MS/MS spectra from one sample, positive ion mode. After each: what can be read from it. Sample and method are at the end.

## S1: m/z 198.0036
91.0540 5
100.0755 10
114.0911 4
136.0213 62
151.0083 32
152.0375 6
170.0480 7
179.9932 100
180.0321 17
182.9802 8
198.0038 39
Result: C8H8NOS2+; most likely C8H7NOS2 as [M+H]+. No structure assigned. Elutes at 855 s.
Peak formulas, by exact mass: 198.0038 = precursor; 179.9932 = C8H6NS2+ (loss of H2O); 151.0083 = C7H5NOS+•; 136.0213 = C7H6NS+ (loss of CH2OS); 91.0540 = C7H7+
Ranked candidates for C8H7NOS2 [M+H]+: 2-methylsulfinyl-1,3-benzothiazole, CS(=O)c1nc2ccccc2s1 (in silico): 21%; none of these: 79%

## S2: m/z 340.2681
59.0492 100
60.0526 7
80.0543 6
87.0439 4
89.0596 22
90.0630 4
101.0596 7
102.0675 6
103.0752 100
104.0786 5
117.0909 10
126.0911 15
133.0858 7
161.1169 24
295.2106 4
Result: C16H38NO6+; most likely C16H34O6 as [M+NH4]+. No structure assigned. Elutes at 859 s.
Peak formulas, by exact mass: 295.2106 = C14H31O6+ (loss of C2H7N); 161.1169 = C8H17O3+; 133.0858 = C6H13O3+; 117.0909 = C6H13O2+; 103.0752 = C5H11O2+; 101.0596 = C5H9O2+; 89.0596 = C4H9O2+; 87.0439 = C4H7O2+; 59.0492 = C3H7O+

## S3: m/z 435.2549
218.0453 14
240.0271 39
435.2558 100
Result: Ion formula C19H40NaO9+; adduct and structure open. This ion alone may not settle the call. Elutes at 862 s.

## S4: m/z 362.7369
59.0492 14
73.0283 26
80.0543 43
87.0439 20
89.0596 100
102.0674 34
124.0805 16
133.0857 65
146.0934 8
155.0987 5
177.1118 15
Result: Fragments with one fitting formula: 89.0596 C4H9O2+, 87.0439 C4H7O2+, 73.0283 C3H5O2+, 59.0492 C3H7O+. Possible markers: 89.0596 (polyethylene glycol unit). Formula: undetermined. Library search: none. Elutes at 869 s.

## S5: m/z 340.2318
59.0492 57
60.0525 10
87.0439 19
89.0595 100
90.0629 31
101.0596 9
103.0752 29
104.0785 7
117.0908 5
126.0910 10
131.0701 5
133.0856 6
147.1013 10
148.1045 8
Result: Ion formula probably C15H34NO7+. Elutes at 870 s.
Peak formulas, by exact mass: 147.1013 = C7H15O3+; 133.0856 = C6H13O3+; 131.0701 = C6H11O3+; 126.0910 = C7H12NO+; 117.0908 = C6H13O2+; 103.0752 = C5H11O2+; 101.0596 = C5H9O2+; 89.0595 = C4H9O2+; 87.0439 = C4H7O2+; 59.0492 = C3H7O+
Ranked candidates for C15H33NO7 [M+H]+: COCCOCCOCCOCCOCCOCCOCCN: 38%; none of these: 62%

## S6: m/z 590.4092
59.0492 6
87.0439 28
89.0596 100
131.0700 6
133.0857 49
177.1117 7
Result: C27H60NO12+; most likely C27H56O12 as [M+NH4]+. No structure assigned. Class: Organooxygen compounds. Elutes at 881 s.
Peak formulas, by exact mass: 177.1117 = C8H17O4+; 133.0857 = C6H13O3+; 131.0700 = C6H11O3+; 89.0596 = C4H9O2+; 87.0439 = C4H7O2+; 59.0492 = C3H7O+
Ranked candidates for C27H56O12 [M+NH4]+: CC(CO)OCC(C)OCC(C)OCC(C)OCC(C)OCCOCCOCCOCCOCCOCCO (in silico): 13%; CCC(C)COCCOCCOCCOCCOCCOCCOCCOCCOCCOCCOCCO: 7%; CCCCCOCCOCCOCCOCCOCCOCCOCCOCCOCCOCCOCCO: 3%; none of these: 77%

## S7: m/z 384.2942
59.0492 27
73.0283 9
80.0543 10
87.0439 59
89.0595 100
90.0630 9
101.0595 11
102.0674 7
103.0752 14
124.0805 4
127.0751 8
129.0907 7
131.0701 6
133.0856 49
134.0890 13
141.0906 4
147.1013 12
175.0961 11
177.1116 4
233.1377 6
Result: Fragments with one fitting formula: 89.0595 C4H9O2+, 87.0439 C4H7O2+, 73.0283 C3H5O2+, 59.0492 C3H7O+. Possible markers: 89.0595 (polyethylene glycol unit). Formula: undetermined. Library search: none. Elutes at 883 s.

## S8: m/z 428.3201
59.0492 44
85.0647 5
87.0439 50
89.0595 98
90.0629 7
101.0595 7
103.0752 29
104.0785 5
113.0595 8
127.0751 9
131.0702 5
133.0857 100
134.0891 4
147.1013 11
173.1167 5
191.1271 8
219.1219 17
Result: Fragments with one fitting formula: 131.0702 C6H11O3+, 89.0595 C4H9O2+, 87.0439 C4H7O2+, 59.0492 C3H7O+. Possible markers: 89.0595 (polyethylene glycol unit). Formula: undetermined. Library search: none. Elutes at 883 s.

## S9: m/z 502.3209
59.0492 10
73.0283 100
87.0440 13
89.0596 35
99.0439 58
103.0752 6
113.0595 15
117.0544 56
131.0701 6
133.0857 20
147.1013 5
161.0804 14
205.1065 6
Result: Ion formula probably C22H48NO11+. Elutes at 888 s.
Peak formulas, by exact mass: 205.1065 = C9H17O5+; 161.0804 = C7H13O4+; 147.1013 = C7H15O3+; 133.0857 = C6H13O3+; 131.0701 = C6H11O3+; 117.0544 = C5H9O3+; 113.0595 = C6H9O2+; 103.0752 = C5H11O2+; 99.0439 = C5H7O2+; 89.0596 = C4H9O2+; 87.0440 = C4H7O2+; 73.0283 = C3H5O2+; 59.0492 = C3H7O+

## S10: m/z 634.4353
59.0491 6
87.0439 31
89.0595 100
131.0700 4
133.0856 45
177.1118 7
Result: Ion formula probably C29H64NO13+. Elutes at 890 s.
Peak formulas, by exact mass: 177.1118 = C8H17O4+; 133.0856 = C6H13O3+; 131.0700 = C6H11O3+; 89.0595 = C4H9O2+; 87.0439 = C4H7O2+; 59.0491 = C3H7O+
Ranked candidates for C29H60O13 [M+NH4]+: CCCCCOCCOCCOCCOCCOCCOCCOCCOCCOCCOCCOCCOCCO: 27%; CCC(C)COCCOCCOCCOCCOCCOCCOCCOCCOCCOCCOCCOCCO: 5%; none of these: 68%

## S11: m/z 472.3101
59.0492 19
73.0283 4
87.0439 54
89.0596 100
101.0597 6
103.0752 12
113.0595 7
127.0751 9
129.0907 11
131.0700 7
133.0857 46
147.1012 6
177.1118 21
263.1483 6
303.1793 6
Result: C21H46NO10+; most likely C21H42O10 as [M+NH4]+. No structure assigned. Class: Organooxygen compounds. Elutes at 895 s.
Peak formulas, by exact mass: 177.1118 = C8H17O4+; 147.1012 = C7H15O3+; 133.0857 = C6H13O3+; 131.0700 = C6H11O3+; 129.0907 = C7H13O2+; 127.0751 = C7H11O2+; 113.0595 = C6H9O2+; 103.0752 = C5H11O2+; 101.0597 = C5H9O2+; 89.0596 = C4H9O2+; 87.0439 = C4H7O2+; 73.0283 = C3H5O2+; 59.0492 = C3H7O+
Ranked candidates for C21H42O10 [M+NH4]+: C=C(C)OCCOCCOCCOCCOCCOCCOCCOCCOCCO (in silico): 8%; CC1(C)OCCOCCOCCOCCOCCOCCOCCOCCOCCO1 (in silico): 4%; none of these: 88%

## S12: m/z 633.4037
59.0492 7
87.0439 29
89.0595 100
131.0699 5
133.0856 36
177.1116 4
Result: Ion formula probably C29H61O14+. Class: Organooxygen compounds. Elutes at 895 s.
Peak formulas, by exact mass: 177.1116 = C8H17O4+; 133.0856 = C6H13O3+; 131.0699 = C6H11O3+; 89.0595 = C4H9O2+; 87.0439 = C4H7O2+; 59.0492 = C3H7O+

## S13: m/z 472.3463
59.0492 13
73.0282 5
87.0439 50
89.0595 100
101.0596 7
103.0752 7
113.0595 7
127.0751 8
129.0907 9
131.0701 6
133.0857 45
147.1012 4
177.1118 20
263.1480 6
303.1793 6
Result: Fragments with one fitting formula: 89.0595 C4H9O2+, 87.0439 C4H7O2+, 59.0492 C3H7O+. Possible markers: 89.0595 (polyethylene glycol unit). Formula: undetermined. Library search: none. Elutes at 899 s.

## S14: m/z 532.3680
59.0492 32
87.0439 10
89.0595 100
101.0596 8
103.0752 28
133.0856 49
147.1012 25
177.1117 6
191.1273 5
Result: C24H54NO11+; most likely C24H50O11 as [M+NH4]+. No structure assigned. Elutes at 903 s.
Peak formulas, by exact mass: 191.1273 = C9H19O4+; 177.1117 = C8H17O4+; 147.1012 = C7H15O3+; 133.0856 = C6H13O3+; 103.0752 = C5H11O2+; 101.0596 = C5H9O2+; 89.0595 = C4H9O2+; 87.0439 = C4H7O2+; 59.0492 = C3H7O+
Ranked candidates for C24H50O11 [M+NH4]+: COCCOCCOCCOCCOCCOCCOCCOCCOCCOCCOC(C)C: 17%; none of these: 83%

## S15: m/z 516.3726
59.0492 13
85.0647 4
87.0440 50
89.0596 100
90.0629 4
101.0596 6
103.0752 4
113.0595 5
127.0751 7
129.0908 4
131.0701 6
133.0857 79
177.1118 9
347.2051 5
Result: C24H54NO10+; most likely C24H50O10 as [M+NH4]+. No structure assigned. Elutes at 909 s.
Peak formulas, by exact mass: 177.1118 = C8H17O4+; 133.0857 = C6H13O3+; 131.0701 = C6H11O3+; 129.0908 = C7H13O2+; 127.0751 = C7H11O2+; 113.0595 = C6H9O2+; 103.0752 = C5H11O2+; 101.0596 = C5H9O2+; 89.0596 = C4H9O2+; 87.0440 = C4H7O2+; 85.0647 = C5H9O+; 59.0492 = C3H7O+

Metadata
MS platform: Q Exactive HF
Preparation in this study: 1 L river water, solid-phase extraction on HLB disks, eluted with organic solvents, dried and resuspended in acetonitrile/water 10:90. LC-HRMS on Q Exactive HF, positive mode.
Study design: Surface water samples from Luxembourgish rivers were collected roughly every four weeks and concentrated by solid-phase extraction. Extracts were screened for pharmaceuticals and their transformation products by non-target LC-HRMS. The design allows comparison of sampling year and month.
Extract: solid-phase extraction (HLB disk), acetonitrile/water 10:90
Method: LC-HRMS Q Exactive HF, positive mode
Material: river surface water
Setting: river, Luxembourg monitoring
Title: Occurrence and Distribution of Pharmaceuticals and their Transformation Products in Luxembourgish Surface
